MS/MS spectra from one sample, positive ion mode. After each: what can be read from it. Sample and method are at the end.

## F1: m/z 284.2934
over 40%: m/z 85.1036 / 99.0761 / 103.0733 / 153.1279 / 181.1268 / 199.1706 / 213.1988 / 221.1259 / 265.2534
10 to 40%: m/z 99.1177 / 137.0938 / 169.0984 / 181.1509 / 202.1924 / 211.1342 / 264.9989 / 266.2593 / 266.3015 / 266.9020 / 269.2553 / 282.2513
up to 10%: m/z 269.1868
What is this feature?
Ion formula probably C18H38NO+. A better scan would help confirm this. Much of the strong signal is not assigned to this ion. tR 0.9 min.

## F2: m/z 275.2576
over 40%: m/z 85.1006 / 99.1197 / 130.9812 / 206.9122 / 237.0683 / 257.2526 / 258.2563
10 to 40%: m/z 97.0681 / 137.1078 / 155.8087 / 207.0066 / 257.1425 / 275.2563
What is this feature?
Small ions: 85.1006 C6H13+. tR 1.2 min.

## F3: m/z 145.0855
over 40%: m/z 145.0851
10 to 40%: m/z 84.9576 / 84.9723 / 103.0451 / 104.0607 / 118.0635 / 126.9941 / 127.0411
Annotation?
Ion formula probably C7H13O3+. A better scan would help confirm this. Much of the strong signal is not assigned to this ion. tR 1.3 min.

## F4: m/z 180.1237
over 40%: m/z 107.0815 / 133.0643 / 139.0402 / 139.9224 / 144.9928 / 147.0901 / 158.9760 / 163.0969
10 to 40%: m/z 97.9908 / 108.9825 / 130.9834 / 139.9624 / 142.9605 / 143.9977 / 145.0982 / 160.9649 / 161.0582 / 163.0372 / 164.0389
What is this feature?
Ion formula probably C7H18NO4+. A better scan would help confirm this. Much of the strong signal is not assigned to this ion. tR 1.5 min.

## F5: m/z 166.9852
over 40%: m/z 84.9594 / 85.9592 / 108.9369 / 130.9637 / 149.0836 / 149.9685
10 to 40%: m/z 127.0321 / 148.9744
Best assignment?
Mass differences fit H2O to 148.9744, 2 H2O to 130.9637. tR 1.7 min.

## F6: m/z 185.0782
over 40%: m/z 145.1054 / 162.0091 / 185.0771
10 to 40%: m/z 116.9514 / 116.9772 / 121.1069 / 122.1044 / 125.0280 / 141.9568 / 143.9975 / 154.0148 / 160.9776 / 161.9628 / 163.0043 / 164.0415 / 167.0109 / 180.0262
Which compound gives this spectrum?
Ion formula probably C7H14NaO4+. This ion alone may not settle the call. Much of the strong signal is not assigned to this ion. tR 1.8 min.

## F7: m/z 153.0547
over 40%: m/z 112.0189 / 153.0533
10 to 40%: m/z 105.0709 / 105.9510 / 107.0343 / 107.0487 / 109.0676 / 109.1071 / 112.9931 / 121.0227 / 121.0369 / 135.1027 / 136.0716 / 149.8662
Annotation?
C8H9O3+; most likely C8H8O3 as [M+H]+. No structure assigned. Much of the strong signal is not assigned to this ion. tR 1.8 min.

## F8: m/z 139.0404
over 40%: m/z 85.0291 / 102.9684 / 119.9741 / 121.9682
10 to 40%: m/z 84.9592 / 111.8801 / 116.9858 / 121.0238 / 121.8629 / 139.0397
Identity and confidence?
Ion formula probably C7H7O3+. A better scan would help confirm this. Much of the strong signal is not assigned to this ion. tR 2.5 min.

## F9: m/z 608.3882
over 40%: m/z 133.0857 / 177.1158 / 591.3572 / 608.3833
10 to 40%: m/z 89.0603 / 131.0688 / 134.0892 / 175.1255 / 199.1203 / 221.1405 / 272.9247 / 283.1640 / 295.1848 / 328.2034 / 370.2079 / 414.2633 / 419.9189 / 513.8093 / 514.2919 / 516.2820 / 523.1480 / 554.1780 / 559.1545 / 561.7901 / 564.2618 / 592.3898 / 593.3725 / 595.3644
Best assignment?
Ion formula probably C26H58NO14+. tR 3.0 min.

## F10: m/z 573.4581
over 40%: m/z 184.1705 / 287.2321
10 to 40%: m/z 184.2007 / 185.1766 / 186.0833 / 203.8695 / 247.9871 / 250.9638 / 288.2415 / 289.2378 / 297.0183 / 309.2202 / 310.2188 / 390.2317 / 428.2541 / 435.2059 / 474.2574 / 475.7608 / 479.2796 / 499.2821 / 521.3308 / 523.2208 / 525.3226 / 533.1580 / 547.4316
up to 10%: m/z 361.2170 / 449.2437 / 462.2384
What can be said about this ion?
Ion formula C30H61N4O6+; adduct and structure open. This ion alone may not settle the call. tR 3.4 min.

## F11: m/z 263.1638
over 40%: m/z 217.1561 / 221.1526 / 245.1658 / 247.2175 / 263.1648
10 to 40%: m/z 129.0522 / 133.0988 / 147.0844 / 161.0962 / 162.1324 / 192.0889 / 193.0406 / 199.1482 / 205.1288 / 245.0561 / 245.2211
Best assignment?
Ion formula probably C16H23O3+. The call may need more than this one scan. Much of the strong signal is not assigned to this ion. tR 3.5 min.

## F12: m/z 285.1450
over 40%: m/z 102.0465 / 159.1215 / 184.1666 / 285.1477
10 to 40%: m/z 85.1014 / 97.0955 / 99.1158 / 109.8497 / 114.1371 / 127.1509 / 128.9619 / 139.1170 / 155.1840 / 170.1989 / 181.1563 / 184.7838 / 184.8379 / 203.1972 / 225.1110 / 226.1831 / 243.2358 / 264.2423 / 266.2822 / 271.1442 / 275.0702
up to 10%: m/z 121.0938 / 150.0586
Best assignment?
Small ions: 99.1158 C7H15+, 85.1014 C6H13+. tR 3.5 min.

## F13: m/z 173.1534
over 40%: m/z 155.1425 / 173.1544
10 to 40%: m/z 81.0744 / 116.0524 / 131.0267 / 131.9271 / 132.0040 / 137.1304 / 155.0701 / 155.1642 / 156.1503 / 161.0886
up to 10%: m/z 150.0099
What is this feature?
Ion formula probably C10H21O2+. tR 3.6 min.

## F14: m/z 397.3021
over 40%: m/z 210.1459 [C10H21NNaO2+ (loss of C10H21NO2)]
10 to 40%: m/z 190.0555 / 210.0237 / 211.1475 / 214.1056 / 254.0469 / 260.1173 / 261.1589 / 303.1724 / 316.0443 / 327.2390 / 329.2595 / 333.1633 / 354.2235 / 373.2550 / 380.0880
up to 10%: m/z 183.0127 / 209.1114 / 212.1495 / 224.9679 / 245.0717 / 274.1051 / 295.1882 [C15H28NaO4+ (loss of C5H14N2)] / 321.1931 / 326.1143 / 331.2140 / 337.1120 / 351.0429
Best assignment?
Ion formula probably C20H42N2NaO4+. This ion alone may not settle the call. (p = 0.53). tR 3.8 min.

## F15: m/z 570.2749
over 40%: m/z 133.0821 / 157.0499 [C7H9O4+] / 203.0914 [C9H15O5+] / 231.0853 [C10H15O6+] / 277.1246 [C19H17O2+] / 294.1539 [C12H24NO7+]
10 to 40%: m/z 157.0793 / 158.0513 / 168.0969 / 188.1064 [C12H14NO+] / 190.1185 / 200.1229 / 204.0965 / 278.1311 / 279.1306 / 299.1078 [C21H15O2+] / 300.0994 / 371.2221 [C23H31O4+ (loss of CH13NO10)] / 385.2328 / 410.1463 [C12H28NO14+ (loss of C12H16)] / 423.1064 / 459.5622 / 477.3099 / 526.5043 / 547.5151 / 556.3280 / 564.6490 / 567.0276
Best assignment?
Tentatively Triethyl citrate, CCOC(=O)CC(O)(CC(=O)OCC)C(=O)OCC (C12H20O7, [2M+NH4]+). This ion alone may not settle the call. (p = 0.51). tR 4.0 min.

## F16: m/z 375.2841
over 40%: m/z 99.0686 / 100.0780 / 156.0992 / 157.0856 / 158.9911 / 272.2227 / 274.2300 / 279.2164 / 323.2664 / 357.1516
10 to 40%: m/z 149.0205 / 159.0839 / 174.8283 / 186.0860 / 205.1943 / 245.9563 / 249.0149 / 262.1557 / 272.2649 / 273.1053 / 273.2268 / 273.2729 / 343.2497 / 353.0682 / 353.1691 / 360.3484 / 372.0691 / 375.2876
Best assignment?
No annotation. tR 4.1 min.

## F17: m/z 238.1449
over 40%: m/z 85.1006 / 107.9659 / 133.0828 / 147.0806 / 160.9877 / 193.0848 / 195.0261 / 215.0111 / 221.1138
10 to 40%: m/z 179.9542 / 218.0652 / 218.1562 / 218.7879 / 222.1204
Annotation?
Mass differences fit C3H9NO2 to 147.0806. Small ions: 85.1006 C6H13+. tR 4.1 min.

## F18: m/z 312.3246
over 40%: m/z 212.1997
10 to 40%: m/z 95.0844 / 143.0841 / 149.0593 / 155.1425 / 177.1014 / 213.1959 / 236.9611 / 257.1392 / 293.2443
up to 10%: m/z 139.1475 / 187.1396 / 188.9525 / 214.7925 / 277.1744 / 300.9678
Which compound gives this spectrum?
Small ions: 139.1475 C10H19+. Formula candidates: C20H42NO+ (41% of fragment height). tR 4.2 min.

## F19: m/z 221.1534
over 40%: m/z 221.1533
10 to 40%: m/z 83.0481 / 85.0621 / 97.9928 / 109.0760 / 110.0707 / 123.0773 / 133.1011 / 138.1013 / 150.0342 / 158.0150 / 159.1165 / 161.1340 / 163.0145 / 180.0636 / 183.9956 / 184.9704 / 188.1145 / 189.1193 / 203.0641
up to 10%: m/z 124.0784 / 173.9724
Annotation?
Ion formula probably C14H21O2+. The call may need more than this one scan. Much of the strong signal is not assigned to this ion. tR 4.2 min.

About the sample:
Study organism: Homo sapiens
Mass spectrometer: maXis
Method: UPLC-Q-TOF maXis positive mode
Material: personal beauty product
Data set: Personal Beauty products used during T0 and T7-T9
